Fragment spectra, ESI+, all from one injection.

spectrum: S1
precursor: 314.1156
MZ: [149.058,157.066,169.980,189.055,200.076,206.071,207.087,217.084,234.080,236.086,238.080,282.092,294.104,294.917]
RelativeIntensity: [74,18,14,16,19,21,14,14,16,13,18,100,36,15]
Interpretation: Ion formula probably C15H21ClNO4+. A better scan would help confirm this. Some main peaks are unassigned, so the spectrum may be mixed. Elutes at 4.9 min.

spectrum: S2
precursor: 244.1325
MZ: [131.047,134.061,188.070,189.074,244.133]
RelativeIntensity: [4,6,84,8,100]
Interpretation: Neutral losses: C4H8 to 188.070. Likely formula C15H17NO2 ([M+H]+, ion C15H18NO2+). A better scan would help confirm this. Confidence 0.77. Elutes at 4.9 min.

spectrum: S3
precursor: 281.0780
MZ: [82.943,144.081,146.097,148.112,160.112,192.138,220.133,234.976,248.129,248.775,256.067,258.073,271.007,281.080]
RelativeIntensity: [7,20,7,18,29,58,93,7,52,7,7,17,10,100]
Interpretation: Low-mass fragments fit 148.112 C10H14N+, 144.081 C10H10N+. Elutes at 4.9 min.

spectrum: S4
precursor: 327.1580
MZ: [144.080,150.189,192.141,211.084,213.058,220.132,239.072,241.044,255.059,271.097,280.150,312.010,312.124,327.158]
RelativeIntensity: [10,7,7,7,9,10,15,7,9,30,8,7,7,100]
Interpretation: Ion formula probably C20H23O4+. Elutes at 5.0 min.

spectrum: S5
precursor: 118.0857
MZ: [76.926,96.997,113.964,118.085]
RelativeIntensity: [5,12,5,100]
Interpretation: Ion formula probably C5H12NO2+. A better scan would help confirm this. Elutes at 5.0 min.

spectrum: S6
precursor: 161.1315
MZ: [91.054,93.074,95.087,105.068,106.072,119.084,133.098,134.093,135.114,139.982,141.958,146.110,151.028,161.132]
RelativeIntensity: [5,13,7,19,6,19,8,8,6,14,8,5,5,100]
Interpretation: Neutral losses: C3H6 to 119.084, C4H8 to 105.068. Assigned ions: 119.084 C9H11+, 105.068 C8H9+, 91.054 C7H7+. Ion formula probably C12H17+. Elutes at 5.1 min.

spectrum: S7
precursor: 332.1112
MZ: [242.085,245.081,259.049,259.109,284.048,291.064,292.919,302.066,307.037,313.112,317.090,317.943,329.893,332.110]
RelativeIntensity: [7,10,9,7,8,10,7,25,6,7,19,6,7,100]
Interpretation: Composition C17H18NO6+; not identified further. A better scan would help confirm this. Elutes at 5.1 min.

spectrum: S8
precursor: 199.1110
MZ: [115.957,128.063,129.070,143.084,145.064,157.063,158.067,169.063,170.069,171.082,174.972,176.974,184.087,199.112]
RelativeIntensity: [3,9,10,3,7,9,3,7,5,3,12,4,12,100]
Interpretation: Neutral losses: C3H6 to 157.063. Composition C14H15O+; not identified further. A better scan would help confirm this. Elutes at 5.1 min.

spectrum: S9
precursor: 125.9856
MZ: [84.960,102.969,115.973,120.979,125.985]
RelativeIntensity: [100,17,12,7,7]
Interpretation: Likely calcium adduct ion: CaC3H4NO2+. Confidence 0.89. Elutes at 5.2 min.

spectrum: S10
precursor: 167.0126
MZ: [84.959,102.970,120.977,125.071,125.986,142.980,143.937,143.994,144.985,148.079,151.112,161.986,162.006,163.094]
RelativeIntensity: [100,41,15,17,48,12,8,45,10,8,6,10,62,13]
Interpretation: Reads as inorganic or metal-containing ion. Confidence 0.80. Elutes at 5.2 min.

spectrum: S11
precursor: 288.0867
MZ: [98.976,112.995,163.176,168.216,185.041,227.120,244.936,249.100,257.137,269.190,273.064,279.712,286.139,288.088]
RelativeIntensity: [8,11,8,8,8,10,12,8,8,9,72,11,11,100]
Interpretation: Composition C15H14NO5+; not identified further. A better scan would help confirm this. Elutes at 5.2 min.

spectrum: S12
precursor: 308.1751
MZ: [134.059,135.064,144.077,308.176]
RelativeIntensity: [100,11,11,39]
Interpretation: Likely formula C19H21N3O ([M+H]+, ion C19H22N3O+). A better scan would help confirm this. Confidence 0.77. Elutes at 5.2 min.
Ranked candidates for C19H21N3O [M+H]+: Evodiamide, CNc1ccccc1C(=O)N(C)CCc1c[nH]c2ccccc12, p=0.11; not listed, p=0.89

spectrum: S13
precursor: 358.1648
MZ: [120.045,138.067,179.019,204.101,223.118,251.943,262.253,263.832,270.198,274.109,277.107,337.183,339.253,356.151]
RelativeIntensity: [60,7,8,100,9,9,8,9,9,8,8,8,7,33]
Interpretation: Main product ions: 277.107 C15H17O5+, 204.101 C12H14NO2+. Ion formula probably C20H24NO5+. Confidence 0.84. Elutes at 5.2 min.

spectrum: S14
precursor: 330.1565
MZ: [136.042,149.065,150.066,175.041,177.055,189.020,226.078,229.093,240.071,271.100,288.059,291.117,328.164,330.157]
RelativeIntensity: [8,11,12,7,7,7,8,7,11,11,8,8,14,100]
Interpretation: Composition C19H21N3NaO+; not identified further. Another ion of the same compound would help confirm this. Elutes at 5.2 min.

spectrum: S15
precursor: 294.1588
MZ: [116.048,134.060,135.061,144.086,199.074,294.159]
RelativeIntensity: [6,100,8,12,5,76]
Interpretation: Likely formula C18H19N3O ([M+H]+, ion C18H20N3O+). A better scan would help confirm this. Confidence 0.85. Elutes at 5.2 min.
Ranked candidates for C18H19N3O [M+H]+: N-[2-(1H-indol-3-yl)ethyl]-2-(methylamino)benzamide, CNc1ccccc1C(=O)NCCc1c[nH]c2ccccc12, p=0.22; not listed, p=0.78

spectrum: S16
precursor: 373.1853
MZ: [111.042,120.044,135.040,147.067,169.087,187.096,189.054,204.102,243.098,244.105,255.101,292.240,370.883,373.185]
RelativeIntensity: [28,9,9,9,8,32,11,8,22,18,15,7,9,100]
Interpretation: Composition C18H29O8+; not identified further. A better scan would help confirm this. Elutes at 5.3 min.

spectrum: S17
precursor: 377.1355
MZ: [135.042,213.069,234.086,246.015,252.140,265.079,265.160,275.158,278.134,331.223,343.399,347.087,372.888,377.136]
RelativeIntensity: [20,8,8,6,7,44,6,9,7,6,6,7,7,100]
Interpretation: Ion formula probably C21H22NaO5+. A better scan would help confirm this. Elutes at 5.3 min.

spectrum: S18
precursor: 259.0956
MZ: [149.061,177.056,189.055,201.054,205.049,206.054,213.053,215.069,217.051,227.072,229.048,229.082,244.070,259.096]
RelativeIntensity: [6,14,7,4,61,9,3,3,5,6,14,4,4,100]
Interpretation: Likely formula C15H14O4 ([M+H]+, ion C15H15O4+). Class: Benzopyrans. Confidence 0.89. Elutes at 5.3 min.
Ranked candidates: Cc1cc(=O)c2c(O)c3c(cc2o1)OC(C(C)(C)O)C3 as [M+H-H2O]+, p=0.18; Ptaeroxylin, CC1=CCc2c(cc3oc(C)cc(=O)c3c2O)OC1 as [M+H]+, p=0.09; not listed, p=0.73

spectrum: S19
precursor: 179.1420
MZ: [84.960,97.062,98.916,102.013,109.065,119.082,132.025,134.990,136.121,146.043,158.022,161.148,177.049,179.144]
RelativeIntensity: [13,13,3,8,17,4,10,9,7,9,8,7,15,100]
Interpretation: Ion formula probably C12H19O+. A better scan would help confirm this. Elutes at 5.3 min.

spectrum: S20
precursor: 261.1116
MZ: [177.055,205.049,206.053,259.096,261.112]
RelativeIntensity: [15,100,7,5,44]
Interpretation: Neutral losses: C4H8 to 205.049. Likely formula C15H16O4 ([M+H]+, ion C15H17O4+). A better scan would help confirm this. Confidence 0.81. Elutes at 5.3 min.

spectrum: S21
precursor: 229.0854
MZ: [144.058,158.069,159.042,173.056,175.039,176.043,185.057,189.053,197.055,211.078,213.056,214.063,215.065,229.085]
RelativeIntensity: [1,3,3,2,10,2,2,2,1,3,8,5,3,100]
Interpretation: Peaks explained: 189.053 C11H9O3+, 185.057 C12H9O2+, 175.039 C10H7O3+, 159.042 C10H7O2+. Composition C14H13O3+; not identified further. Elutes at 5.3 min.

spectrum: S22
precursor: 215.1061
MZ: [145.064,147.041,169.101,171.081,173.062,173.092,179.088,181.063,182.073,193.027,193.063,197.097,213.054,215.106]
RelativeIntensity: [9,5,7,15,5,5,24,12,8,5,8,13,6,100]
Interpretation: Neutral losses: CH2O2 to 169.101. Assigned ions: 197.097 C14H13O+, 171.081 C12H11O+. Composition C14H15O2+; not identified further. Elutes at 5.3 min.

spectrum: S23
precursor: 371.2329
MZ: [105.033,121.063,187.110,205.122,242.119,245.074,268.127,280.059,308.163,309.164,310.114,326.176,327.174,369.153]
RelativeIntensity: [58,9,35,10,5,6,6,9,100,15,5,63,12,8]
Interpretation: Neutral losses: C2H7N to 326.176. Ion formula probably C22H31N2O3+. Confidence 0.82. Elutes at 5.3 min.

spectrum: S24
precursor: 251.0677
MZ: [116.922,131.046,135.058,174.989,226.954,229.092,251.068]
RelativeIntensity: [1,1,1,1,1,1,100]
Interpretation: Ion formula probably C14H12NaO3+. A better scan would help confirm this. Elutes at 5.4 min.

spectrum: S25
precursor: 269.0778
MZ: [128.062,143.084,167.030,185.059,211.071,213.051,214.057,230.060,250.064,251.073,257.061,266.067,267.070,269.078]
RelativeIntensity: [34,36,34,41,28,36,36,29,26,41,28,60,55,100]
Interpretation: Composition C14H14NaO4+; not identified further. A better scan would help confirm this. Some main peaks are unassigned, so the spectrum may be mixed. Elutes at 5.4 min.

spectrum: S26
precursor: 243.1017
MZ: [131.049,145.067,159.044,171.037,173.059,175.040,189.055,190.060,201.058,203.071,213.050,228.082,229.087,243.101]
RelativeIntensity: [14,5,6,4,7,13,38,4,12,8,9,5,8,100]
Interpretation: Neutral losses: C5H8 to 175.040. Composition C15H15O3+; not identified further. A better scan would help confirm this. Confidence 0.97. Elutes at 5.4 min.
Ranked candidates: Auraptenol, C=C(C)C(O)Cc1c(OC)ccc2ccc(=O)oc12 as [M+H-H2O]+, p=0.13; Micromarin F, COc1ccc2ccc(=O)oc2c1CC=C(C)CO as [M+H-H2O]+, p=0.05; Meranzin, COc1ccc2ccc(=O)oc2c1CC(O)C(C)(C)O as [M+H-2H2O]+, p=0.05; not listed, p=0.77

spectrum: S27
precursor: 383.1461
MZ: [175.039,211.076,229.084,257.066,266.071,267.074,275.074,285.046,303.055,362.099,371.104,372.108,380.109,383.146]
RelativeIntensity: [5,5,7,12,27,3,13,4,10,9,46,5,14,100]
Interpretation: Ion formula probably C20H24NaO6+. A better scan would help confirm this. Elutes at 5.5 min.

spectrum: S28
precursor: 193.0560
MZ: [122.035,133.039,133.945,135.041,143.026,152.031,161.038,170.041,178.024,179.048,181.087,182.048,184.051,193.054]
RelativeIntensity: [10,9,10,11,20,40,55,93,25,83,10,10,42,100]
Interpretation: Likely calcium adduct ion: CaC6H17O2S+. Confidence 0.59. Elutes at 5.5 min.

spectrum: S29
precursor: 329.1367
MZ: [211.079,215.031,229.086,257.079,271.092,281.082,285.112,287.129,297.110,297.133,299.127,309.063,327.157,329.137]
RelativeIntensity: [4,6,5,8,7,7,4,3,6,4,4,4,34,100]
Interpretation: Neutral losses: CH2O to 299.127, CH4O to 297.110. Composition C19H21O5+; not identified further. A better scan would help confirm this. Elutes at 5.6 min.

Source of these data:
Source: Citrus sinensis
Instrument: maXis 4G
Preparation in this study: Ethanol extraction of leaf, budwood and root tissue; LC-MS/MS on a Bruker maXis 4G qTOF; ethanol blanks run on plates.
Run details: setting: orchard grove; disease rating: 2.5; material: Roots; genotype: rootstock 897 (Cleo x Flying Dragon Trifoliate); strain: Ruby Red scion; extract: ethanol
Title: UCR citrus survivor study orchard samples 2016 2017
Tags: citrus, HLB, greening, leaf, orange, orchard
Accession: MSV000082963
